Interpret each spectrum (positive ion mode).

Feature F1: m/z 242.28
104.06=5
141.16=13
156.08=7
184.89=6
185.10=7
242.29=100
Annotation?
The ion is C16H36N+. tR 438 s.

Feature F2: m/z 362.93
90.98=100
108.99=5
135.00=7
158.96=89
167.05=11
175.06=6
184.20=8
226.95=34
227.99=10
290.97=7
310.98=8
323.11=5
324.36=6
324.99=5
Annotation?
Probably not a sample metabolite as such: salt cluster ion, C2H9O10SNa6+. tR 437 s.

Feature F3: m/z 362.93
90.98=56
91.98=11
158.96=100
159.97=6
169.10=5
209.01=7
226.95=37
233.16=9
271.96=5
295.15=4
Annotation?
Reads as inorganic or metal-containing ion. tR 456 s.

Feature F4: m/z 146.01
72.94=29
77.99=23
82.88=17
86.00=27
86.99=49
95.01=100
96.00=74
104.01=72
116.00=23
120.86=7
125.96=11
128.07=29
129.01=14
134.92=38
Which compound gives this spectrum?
Reads as inorganic or metal-containing ion. A better scan would help confirm this. tR 226 s.

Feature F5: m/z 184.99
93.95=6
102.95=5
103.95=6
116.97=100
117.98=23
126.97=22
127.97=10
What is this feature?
Reads as inorganic or metal-containing ion. tR 392 s.

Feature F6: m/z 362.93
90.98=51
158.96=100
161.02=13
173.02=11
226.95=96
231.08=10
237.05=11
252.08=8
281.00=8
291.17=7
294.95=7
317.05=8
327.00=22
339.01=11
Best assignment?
Reads as inorganic or metal-containing ion. tR 430 s.

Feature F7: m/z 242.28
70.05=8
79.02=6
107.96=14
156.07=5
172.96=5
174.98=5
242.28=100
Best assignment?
Tentative composition C16H36N+. tR 439 s.

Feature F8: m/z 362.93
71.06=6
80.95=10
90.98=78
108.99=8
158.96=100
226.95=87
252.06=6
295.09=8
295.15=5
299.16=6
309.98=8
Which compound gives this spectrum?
Reads as inorganic or metal-containing ion. tR 443 s.

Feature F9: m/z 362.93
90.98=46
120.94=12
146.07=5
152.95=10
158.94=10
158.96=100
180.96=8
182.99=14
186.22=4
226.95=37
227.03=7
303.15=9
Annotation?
Probably not a sample metabolite as such: salt cluster ion, C5H5O10Na6+. tR 446 s.

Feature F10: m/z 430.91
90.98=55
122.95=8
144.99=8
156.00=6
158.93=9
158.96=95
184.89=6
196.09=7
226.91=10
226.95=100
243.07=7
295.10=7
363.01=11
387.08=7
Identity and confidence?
Reads as inorganic or metal-containing ion. tR 453 s.

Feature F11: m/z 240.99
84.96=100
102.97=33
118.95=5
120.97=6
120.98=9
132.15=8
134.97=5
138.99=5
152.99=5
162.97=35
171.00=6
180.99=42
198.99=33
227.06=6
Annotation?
Reads as inorganic or metal-containing ion. tR 218 s.

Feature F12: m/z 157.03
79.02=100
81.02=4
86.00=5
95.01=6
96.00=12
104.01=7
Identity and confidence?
Tentative composition C4H13O2S2+. A better scan would help confirm this. tR 253 s.

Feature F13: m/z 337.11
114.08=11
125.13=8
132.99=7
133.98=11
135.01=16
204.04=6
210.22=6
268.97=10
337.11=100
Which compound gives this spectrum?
Tentative composition C18H18NaO5+. tR 440 s.

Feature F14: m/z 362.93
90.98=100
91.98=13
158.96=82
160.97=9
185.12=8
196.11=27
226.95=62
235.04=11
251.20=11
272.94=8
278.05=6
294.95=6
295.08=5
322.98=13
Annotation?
Reads as inorganic or metal-containing ion. tR 438 s.

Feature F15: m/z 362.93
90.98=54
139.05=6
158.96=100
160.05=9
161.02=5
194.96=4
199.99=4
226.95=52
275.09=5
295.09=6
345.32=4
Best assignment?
Reads as inorganic or metal-containing ion. tR 449 s.

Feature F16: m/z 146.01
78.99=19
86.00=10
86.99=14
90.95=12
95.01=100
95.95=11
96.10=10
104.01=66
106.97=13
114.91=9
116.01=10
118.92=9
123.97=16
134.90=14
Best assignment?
Reads as inorganic or metal-containing ion. A better scan would help confirm this. tR 222 s.

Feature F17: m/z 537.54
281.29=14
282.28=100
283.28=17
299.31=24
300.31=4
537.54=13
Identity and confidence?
Tentatively N-[2-(hexadecanoylamino)ethyl]hexadecanamide, CCCCCCCCCCCCCCCC(=O)NCCNC(=O)CCCCCCCCCCCCCCC or a related isomer (C34H68N2O2, [M+H]+). tR 433 s.
Ranked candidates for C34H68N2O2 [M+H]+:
  68% N-[2-(hexadecanoylamino)ethyl]hexadecanamide, CCCCCCCCCCCCCCCC(=O)NCCNC(=O)CCCCCCCCCCCCCCC
  32% not listed

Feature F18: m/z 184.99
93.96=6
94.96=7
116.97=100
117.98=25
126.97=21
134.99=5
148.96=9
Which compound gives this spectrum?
Reads as inorganic or metal-containing ion. tR 378 s.

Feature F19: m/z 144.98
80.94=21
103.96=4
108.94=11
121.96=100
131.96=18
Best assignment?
Reads as inorganic or metal-containing ion. tR 296 s.

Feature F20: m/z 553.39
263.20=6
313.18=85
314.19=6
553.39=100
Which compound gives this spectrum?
C30H58NaO5S+; most likely C30H58O5S as [M+Na]+. No structure assigned. tR 349 s.
Ranked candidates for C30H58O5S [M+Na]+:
  37% Didodecyl 3,3'-sulphinylbispropionate, CCCCCCCCCCCCOC(=O)CC[S+]([O-])CCC(=O)OCCCCCCCCCCCC
  63% not listed

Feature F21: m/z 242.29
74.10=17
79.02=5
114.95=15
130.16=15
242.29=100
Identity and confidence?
The ion is C16H36N+. tR 405 s.

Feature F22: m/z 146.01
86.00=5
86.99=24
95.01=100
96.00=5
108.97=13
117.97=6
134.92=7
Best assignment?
Reads as inorganic or metal-containing ion. A better scan would help confirm this. tR 224 s.

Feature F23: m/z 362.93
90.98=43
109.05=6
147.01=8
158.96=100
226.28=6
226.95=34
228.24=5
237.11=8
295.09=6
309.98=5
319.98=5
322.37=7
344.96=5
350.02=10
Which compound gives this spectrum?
Probably not a sample metabolite as such: salt cluster ion, C5H5O10Na6+. tR 434 s.

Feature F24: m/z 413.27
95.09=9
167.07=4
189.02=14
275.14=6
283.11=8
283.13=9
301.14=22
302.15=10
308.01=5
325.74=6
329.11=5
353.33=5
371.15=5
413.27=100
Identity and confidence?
Tentative composition C24H38NaO4+. tR 315 s.

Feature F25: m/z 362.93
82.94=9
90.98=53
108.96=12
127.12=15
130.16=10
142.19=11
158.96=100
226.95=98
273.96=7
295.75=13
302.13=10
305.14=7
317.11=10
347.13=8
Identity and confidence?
Reads as inorganic or metal-containing ion. tR 444 s.

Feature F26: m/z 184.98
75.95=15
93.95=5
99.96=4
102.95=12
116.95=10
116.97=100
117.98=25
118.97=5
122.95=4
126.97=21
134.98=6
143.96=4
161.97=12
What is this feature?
Reads as inorganic or metal-containing ion. tR 405 s.

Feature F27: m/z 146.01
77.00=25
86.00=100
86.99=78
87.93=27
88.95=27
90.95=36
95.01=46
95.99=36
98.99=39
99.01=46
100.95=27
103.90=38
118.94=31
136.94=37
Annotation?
Reads as inorganic or metal-containing ion. A better scan would help confirm this. tR 226 s.

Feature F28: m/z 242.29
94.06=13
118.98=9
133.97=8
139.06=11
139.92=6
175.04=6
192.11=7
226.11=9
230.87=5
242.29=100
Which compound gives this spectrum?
Tentative composition C16H36N+. A better scan would help confirm this. tR 421 s.

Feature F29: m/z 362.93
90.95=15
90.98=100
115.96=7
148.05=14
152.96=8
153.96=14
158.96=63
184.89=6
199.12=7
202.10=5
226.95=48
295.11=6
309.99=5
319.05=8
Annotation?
Reads as inorganic or metal-containing ion. tR 450 s.

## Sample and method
Instrument: Maxis II HD Bruker q-TOF
Run type: blank
Title: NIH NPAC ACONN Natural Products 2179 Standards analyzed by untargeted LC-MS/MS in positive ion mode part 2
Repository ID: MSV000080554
